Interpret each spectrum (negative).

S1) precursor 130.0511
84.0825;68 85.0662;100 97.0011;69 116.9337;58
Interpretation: Ion formula probably C5H8NO3-. The spectrum may be mixed. tR 18.5 min. CE 40.

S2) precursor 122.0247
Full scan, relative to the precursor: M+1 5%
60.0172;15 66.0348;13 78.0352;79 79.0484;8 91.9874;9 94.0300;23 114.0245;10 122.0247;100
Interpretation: Precursor loses CO to 94.0300, CO2 to 78.0352. Formula candidates: C6H4NO2-, score 0.90. If right, neutral C6H5NO2, [M-H]-. Under C6H4NO2-: fragment formulas: 94.0300 C5H4NO-, 78.0352 C5H4N-, 66.0348 C4H4N-. tR 24.2 min. CE 40.

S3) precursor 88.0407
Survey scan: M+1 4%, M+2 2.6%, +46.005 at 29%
59.0136;4[C2H3O2-] 71.0139;17[C3H3O2-] 80.9809;2 88.0406;100[C3H6NO2- (precursor)]
Interpretation: Ion formula probably C3H6NO2-. (p = 0.82). tR 18.4 min. CE 40.
Candidates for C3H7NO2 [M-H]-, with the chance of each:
0.07 Alanine, CC(N)C(=O)O
0.03 3-amino-2-hydroxypropanal, NCC(O)C=O (in silico)
0.03 beta-Alanine, NCCC(=O)O
0.87 not listed

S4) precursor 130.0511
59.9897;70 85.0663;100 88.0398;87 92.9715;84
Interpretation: Ion formula probably C5H8NO3-. The spectrum may be mixed. tR 16.4 min. CE 40.

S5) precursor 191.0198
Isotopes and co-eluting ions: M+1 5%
58.0030;3 59.0136;17[C2H3O2- acetate or sugar cross-ring ion] 62.0892;3 76.8987;4 85.0300;20[C4H5O2-] 87.0090;34[C3H3O3-] 111.0088;100[C5H3O3-] 121.0023;4 129.0188;4 139.8645;4
Interpretation: Likely Citric acid, O=C(O)CC(O)(CC(=O)O)C(=O)O (C6H8O7, [M-H]-). (p = 0.79). tR 24.0 min. CE 40.
Candidates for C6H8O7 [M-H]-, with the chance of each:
0.79 Citric acid, O=C(O)CC(O)(CC(=O)O)C(=O)O
0.21 not listed

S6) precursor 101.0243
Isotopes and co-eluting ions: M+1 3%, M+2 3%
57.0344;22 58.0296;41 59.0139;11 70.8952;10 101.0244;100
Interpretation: The ion is C4H5O3-. Possibly formed in the source. tR 8.9 min. CE 40.

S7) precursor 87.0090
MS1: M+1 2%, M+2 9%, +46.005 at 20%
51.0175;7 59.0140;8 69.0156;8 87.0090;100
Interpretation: Ion formula probably C3H3O3-. tR 18.8 min. CE 40.

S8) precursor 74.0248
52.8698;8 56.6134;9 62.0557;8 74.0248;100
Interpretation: The ion is C2H4NO2-. Possibly formed in the source. tR 20.8 min. CE 40.

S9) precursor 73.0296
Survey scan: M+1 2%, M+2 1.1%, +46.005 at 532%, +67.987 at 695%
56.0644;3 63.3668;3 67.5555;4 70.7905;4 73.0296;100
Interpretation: The ion is C3H5O2-. Possibly formed in the source. tR 9.0 min. CE 40.

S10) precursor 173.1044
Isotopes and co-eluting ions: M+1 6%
85.0299;4[C4H5O2-] 131.0827;100[C5H11N2O2-] 154.9474;9 156.0783;2 173.1048;3[C6H13N4O2- (precursor)]
Interpretation: [M-H]- of C6H14N4O2; best candidate, uncertain: Arginine, NC(N)=NCCCC(N)C(=O)O. (p = 0.66). tR 17.0 min. CE 40.
Candidates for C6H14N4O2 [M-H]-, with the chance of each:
0.66 Arginine, NC(N)=NCCCC(N)C(=O)O
0.34 not listed

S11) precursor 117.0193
59.0136;39[C2H3O2-] 71.0504;38 72.0092;5 73.0296;100[C3H5O2-] 74.0249;12 75.0089;30[C2H3O3-] 87.0450;4 89.0247;5[C3H5O3-] 99.0087;9[C4H3O3-] 117.0194;28[C4H5O4- (precursor)]
Interpretation: [M-H]- of C4H6O4; best candidate, uncertain: Succinic acid, O=C(O)CCC(=O)O. (p = 0.56) The spectrum may be mixed. tR 19.1 min. CE 40.
Candidates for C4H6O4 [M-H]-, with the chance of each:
0.56 Succinic acid, O=C(O)CCC(=O)O
0.44 not listed

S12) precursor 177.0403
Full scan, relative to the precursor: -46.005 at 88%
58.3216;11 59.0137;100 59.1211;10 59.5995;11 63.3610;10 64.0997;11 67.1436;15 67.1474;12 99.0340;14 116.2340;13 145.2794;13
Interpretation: Ion formula probably C6H9O6-. This ion alone may not settle the call. Much of the strong signal is not assigned to this ion. tR 12.4 min. CE 40.

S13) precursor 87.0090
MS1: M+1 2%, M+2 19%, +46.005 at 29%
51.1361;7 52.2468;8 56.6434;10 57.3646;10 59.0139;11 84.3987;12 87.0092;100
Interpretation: Ion formula probably C3H3O3-. This ion alone may not settle the call. tR 18.0 min. CE 40.

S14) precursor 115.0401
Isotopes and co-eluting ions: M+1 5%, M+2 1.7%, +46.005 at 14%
59.0136;54[C2H3O2-] 71.0503;86[C4H7O-] 71.9333;19 73.0409;31 74.0248;40 91.9369;24 115.0400;100[C5H7O3- (precursor)]
Interpretation: The ion is C5H7O3-. This scan alone may not settle the call. (p = 0.98). tR 24.9 min. CE 40.

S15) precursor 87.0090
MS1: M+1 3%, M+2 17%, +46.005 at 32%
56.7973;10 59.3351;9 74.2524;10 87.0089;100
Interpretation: The ion is C3H3O3-. This scan alone may not settle the call. tR 17.2 min. CE 40.

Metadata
Organism: Mus musculus
Acquired on: Thermo Q Exactive Orbitrap
Study design: Untargeted metabolomics of mouse tumor antigen-specific OT-1 T cells with chronic ATF4 expression, comparing two genotypes with four biological replicates each. The study examines how sustained ATF4 activity alters T cell mitochondrial and TCA cycle metabolism.
This injection: material: T cells; extract: 80% methanol; chromatography: HILIC; XBridge Amide (100 x 4.6mm,3.5um)
